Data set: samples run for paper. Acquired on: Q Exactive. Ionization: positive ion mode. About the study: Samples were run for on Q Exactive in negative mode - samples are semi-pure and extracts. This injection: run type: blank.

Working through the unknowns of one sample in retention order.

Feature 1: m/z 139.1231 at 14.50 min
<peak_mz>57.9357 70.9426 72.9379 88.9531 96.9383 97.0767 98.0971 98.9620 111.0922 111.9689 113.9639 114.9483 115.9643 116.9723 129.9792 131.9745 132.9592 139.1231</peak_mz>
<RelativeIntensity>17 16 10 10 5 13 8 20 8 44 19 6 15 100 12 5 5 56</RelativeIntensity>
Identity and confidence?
Tentative composition C8H15N2+. The call may need more than this one scan. Some main peaks are unassigned, so the spectrum may be mixed.

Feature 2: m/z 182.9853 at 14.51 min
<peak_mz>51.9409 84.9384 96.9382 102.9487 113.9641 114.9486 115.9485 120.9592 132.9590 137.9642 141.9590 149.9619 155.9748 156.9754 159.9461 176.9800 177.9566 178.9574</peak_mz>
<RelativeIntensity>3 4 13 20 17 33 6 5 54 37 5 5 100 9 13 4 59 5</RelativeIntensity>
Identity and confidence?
Reads as inorganic or metal-containing ion. (p = 0.80)

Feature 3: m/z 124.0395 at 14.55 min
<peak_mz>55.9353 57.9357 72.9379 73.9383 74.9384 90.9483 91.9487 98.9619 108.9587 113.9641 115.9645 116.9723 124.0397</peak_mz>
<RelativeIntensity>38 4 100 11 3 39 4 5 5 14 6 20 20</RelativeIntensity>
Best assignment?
Reads as inorganic or metal-containing ion. (p = 0.80)

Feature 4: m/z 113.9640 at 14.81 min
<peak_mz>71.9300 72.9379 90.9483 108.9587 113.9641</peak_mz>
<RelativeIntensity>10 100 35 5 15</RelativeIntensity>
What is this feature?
Reads as inorganic or metal-containing ion. (p = 0.80)

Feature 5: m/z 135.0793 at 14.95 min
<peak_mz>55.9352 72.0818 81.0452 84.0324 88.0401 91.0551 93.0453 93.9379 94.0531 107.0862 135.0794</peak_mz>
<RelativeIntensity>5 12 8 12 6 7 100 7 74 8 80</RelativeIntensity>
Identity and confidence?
By mass alone: 72.0818 C4H10N+. No confident formula. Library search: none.

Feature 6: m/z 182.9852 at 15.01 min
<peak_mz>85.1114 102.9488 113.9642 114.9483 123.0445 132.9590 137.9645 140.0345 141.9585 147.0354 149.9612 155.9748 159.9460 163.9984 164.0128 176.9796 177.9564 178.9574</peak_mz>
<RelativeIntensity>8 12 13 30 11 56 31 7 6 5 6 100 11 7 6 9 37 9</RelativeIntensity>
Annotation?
Reads as inorganic or metal-containing ion. (p = 0.80)

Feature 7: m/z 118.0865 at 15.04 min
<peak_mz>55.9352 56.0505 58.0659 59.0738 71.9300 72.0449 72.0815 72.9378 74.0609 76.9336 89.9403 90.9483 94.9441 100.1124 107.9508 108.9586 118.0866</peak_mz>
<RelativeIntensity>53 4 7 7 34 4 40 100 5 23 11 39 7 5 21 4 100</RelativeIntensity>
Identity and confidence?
Tentative composition C5H12NO2+. Some main peaks are unassigned, so the spectrum may be mixed.

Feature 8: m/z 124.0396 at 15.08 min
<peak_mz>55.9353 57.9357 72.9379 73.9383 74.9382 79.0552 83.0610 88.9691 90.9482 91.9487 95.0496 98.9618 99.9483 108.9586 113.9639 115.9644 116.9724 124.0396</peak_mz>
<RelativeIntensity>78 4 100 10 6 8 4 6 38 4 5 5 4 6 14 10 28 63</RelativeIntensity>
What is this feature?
Reads as inorganic or metal-containing ion. (p = 0.80)

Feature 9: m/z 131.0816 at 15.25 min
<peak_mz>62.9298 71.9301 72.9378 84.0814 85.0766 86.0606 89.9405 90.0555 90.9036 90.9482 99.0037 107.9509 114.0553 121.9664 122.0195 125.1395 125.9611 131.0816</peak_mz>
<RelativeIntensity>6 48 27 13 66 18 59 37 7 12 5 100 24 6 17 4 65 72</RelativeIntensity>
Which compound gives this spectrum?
Tentative composition C5H11N2O2+. Some main peaks are unassigned, so the spectrum may be mixed.

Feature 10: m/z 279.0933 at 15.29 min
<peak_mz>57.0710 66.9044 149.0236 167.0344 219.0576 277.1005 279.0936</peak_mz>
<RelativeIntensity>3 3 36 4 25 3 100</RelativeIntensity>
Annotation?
Tentative composition C18H16OP+. A better scan would help confirm this.

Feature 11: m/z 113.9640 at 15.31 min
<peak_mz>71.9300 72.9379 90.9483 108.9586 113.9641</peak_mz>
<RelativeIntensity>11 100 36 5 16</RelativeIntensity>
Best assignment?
Reads as inorganic or metal-containing ion. (p = 0.80)

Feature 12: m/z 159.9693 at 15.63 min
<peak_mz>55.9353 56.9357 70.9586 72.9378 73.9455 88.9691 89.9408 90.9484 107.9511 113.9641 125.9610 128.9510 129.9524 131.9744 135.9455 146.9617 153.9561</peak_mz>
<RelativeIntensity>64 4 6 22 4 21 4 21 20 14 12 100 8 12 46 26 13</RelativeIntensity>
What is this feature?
Reads as inorganic or metal-containing ion. (p = 0.80)

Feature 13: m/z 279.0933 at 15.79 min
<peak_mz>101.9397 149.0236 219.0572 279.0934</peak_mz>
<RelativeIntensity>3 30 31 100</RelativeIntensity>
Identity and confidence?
Tentative composition C18H16OP+. A better scan would help confirm this.

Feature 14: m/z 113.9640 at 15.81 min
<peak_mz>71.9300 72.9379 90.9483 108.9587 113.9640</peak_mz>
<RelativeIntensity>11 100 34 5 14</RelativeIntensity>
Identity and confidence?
Reads as inorganic or metal-containing ion. (p = 0.80)
